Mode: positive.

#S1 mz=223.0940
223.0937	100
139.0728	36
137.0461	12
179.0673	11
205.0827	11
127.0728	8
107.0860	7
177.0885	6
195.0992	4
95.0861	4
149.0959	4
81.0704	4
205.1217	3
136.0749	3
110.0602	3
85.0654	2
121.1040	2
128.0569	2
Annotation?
Best ion formula, uncertain: C8H11N6O2+. (p = 0.65). tR 5.4 min.

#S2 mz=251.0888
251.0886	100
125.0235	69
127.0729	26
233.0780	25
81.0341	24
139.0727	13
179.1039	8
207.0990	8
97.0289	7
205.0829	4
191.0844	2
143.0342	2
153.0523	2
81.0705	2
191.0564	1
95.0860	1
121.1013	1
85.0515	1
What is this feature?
Best ion formula, uncertain: C9H11N6O3+. (p = 0.51). tR 5.4 min.

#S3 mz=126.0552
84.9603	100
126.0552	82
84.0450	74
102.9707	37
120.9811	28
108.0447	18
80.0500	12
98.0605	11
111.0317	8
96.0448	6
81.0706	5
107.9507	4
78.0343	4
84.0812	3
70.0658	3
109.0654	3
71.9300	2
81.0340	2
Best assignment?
C6H8NO2+; most likely C6H7NO2 as [M+H]+. No structure assigned. tR 5.2 min.

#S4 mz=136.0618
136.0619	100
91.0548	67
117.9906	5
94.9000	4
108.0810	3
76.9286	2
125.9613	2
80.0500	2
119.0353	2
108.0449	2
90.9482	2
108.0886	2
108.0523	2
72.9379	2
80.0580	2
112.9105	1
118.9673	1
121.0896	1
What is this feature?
Composition C5H6N5+; not identified further. tR 5.2 min.

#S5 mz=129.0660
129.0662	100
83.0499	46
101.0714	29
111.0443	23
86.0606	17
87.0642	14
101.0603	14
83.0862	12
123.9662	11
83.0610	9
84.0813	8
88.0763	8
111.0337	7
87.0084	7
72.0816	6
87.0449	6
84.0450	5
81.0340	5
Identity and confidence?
C5H9N2O2+; most likely C5H8N2O2 as [M+H]+. No structure assigned. tR 5.3 min.

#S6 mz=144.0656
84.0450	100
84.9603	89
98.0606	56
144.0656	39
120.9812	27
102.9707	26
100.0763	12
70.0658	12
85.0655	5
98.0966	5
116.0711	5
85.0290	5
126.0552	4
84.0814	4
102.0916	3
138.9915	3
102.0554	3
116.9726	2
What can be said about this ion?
Composition C6H10NO3+; not identified further. A better scan would help confirm this. (p = 0.97). tR 5.2 min.

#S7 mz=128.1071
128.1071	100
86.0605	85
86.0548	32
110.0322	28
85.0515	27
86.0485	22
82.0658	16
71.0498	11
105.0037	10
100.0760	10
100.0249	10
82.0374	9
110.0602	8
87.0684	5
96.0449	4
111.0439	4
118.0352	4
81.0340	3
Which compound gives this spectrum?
Best ion formula, uncertain: C7H14NO+. (p = 0.81). tR 5.3 min.

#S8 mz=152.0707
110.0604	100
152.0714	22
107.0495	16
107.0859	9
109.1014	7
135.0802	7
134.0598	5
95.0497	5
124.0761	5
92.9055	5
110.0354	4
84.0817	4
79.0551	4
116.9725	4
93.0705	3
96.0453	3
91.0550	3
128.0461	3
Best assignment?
C8H10NO2+; most likely C8H9NO2 as [M+H]+. No structure assigned. (p = 0.81). tR 5.1 min.
Candidates for C8H9NO2 [M+H]+, with the chance of each: Acetaminophen, CC(=O)Nc1ccc(O)cc1: 0.29; 3-Acetamidophenol, CC(=O)Nc1cccc(O)c1: 0.13; N-(6-oxocyclohexa-1,4-dien-1-yl)acetamide, CC(=O)NC1=CCC=CC1=O: 0.03; other: 0.55

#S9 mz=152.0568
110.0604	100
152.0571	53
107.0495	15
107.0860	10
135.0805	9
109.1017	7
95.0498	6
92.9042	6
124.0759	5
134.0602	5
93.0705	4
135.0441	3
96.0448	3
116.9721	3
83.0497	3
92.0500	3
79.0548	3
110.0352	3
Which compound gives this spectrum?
Fragments with one fitting formula: 110.0604 C6H8NO+, 107.0495 C7H7O+, 95.0498 C6H7O+. tR 5.2 min.

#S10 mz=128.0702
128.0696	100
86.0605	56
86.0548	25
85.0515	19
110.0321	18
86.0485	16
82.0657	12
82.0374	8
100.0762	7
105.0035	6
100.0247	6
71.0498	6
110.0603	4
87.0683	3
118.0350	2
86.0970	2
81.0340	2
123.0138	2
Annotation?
Mass differences fit CO to 100.0762, C2H2O to 86.0605, CH2O2 to 82.0657. Fragments with one fitting formula: 110.0603 C6H8NO+, 100.0762 C5H10NO+, 86.0605 C4H8NO+, 82.0657 C5H8N+, 71.0498 C4H7O+. tR 5.2 min.

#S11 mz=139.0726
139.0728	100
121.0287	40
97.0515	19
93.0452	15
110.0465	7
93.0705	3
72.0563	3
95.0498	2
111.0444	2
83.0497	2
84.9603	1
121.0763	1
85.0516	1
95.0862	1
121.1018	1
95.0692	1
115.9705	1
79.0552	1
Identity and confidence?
Best ion formula, uncertain: C4H7N6+. The call may need more than this one scan. tR 5.1 min.

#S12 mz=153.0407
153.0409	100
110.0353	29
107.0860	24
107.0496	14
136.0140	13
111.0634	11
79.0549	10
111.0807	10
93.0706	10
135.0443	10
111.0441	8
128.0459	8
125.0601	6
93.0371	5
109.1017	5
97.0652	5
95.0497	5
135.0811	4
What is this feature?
Composition C5H5N4O2+; not identified further. tR 5.3 min.

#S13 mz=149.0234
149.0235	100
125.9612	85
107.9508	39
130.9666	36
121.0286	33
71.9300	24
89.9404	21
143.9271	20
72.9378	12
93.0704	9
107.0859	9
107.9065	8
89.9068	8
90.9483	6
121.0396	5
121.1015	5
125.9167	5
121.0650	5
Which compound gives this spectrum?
Reads as inorganic or metal-containing ion. (p = 0.80). tR 5.4 min.

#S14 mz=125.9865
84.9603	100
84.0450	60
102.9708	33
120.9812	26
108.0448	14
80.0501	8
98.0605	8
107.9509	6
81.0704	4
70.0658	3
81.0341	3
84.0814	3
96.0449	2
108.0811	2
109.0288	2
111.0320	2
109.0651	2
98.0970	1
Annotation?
Probably not a sample metabolite as such: calcium adduct ion, CaC3H4NO2+. (p = 0.65). tR 5.3 min.

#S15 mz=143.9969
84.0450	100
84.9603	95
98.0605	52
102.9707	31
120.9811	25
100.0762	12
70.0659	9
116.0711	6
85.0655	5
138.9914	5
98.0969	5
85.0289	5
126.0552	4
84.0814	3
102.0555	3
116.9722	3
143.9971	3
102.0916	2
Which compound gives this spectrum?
No annotation. tR 5.3 min.

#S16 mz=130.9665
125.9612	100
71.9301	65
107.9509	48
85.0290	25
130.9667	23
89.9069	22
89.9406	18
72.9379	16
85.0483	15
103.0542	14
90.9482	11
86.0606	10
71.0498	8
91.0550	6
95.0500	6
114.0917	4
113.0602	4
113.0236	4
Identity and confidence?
Reads as inorganic or metal-containing ion. (p = 0.80). tR 5.2 min.

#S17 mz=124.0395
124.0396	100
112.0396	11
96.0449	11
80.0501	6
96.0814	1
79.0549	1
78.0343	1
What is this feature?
Fragment formulas: 96.0449 C5H6NO+, 80.0501 C5H6N+, 78.0343 C5H4N+. C6H6NO2+; most likely C6H5NO2 as [M+H]+. No structure assigned. (p = 0.79). tR 5.2 min.

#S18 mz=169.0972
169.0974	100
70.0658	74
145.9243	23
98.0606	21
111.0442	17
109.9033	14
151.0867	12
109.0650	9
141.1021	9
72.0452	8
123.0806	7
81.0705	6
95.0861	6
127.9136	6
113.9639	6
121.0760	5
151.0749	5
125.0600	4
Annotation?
Tentatively Cyclo(-Ala-Pro), CC1N=C(O)C2CCCN2C1=O or a related isomer (C8H12N2O2, [M+H]+). (p = 0.50). tR 5.1 min.
Candidates for C8H12N2O2 [M+H]+, with the chance of each: Cyclo(-Ala-Pro), CC1N=C(O)C2CCCN2C1=O: 0.34; N-prop-2-enoylpyrrolidine-2-carboxamide, C=CC(=O)NC(=O)C1CCCN1: 0.04; other: 0.62

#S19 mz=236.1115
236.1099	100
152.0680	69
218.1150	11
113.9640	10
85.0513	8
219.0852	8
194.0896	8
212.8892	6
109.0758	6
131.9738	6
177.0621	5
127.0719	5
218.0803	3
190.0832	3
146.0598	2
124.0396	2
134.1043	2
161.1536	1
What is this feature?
Mass differences fit NH3 to 219.0852. Fragments with one fitting formula: 109.0758 C6H9N2+. tR 5.3 min.

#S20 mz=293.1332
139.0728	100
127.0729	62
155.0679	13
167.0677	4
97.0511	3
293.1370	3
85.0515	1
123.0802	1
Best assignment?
No annotation. tR 5.3 min.

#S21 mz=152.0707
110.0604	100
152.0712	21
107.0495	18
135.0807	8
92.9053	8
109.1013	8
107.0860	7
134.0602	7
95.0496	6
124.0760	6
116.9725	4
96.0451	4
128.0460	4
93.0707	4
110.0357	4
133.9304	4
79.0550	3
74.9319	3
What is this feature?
Composition C8H10NO2+; not identified further. A better scan would help confirm this. (p = 0.95). tR 5.5 min.

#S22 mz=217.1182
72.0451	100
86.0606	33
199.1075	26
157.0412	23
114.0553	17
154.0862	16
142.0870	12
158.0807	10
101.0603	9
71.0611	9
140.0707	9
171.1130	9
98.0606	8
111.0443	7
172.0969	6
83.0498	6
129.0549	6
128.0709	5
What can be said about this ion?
C9H17N2O4+; most likely C9H16N2O4 as [M+H]+. No structure assigned. A better scan would help confirm this. (p = 0.92). tR 5.1 min.
Candidates for C9H16N2O4 [M+H]+, with the chance of each: 4-(3-acetamidopropanoylamino)butanoic acid, CC(=O)NCCC(=O)NCCCC(=O)O (in silico): 0.15; 4-(2-acetamidopropanoylamino)butanoic acid, CC(=O)NC(C)C(=O)NCCCC(=O)O: 0.05; other: 0.80

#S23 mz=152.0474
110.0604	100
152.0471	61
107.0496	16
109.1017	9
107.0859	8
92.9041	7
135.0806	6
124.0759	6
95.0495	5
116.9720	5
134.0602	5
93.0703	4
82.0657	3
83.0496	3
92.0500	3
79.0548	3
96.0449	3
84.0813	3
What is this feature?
Fragments with one fitting formula: 107.0496 C7H7O+, 95.0495 C6H7O+. tR 5.4 min.

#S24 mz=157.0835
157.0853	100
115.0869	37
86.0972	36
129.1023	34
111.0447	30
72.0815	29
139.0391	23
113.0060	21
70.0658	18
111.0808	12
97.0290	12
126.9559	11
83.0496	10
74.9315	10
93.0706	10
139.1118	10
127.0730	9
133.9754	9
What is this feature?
Mass differences fit CH2O to 127.0730. Fragments with one fitting formula: 115.0869 C5H11N2O+, 111.0447 C6H7O2+, 97.0290 C5H5O2+, 83.0496 C5H7O+. tR 5.3 min.

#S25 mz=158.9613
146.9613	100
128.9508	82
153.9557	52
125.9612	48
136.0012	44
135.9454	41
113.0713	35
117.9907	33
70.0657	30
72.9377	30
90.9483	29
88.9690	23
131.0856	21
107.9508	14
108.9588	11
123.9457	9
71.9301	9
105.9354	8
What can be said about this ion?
Reads as inorganic or metal-containing ion. (p = 0.80). tR 5.2 min.

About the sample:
Organism listed for the study: Streptomyces
Mass spectrometer: Q Exactive
Extract: methanol
Study: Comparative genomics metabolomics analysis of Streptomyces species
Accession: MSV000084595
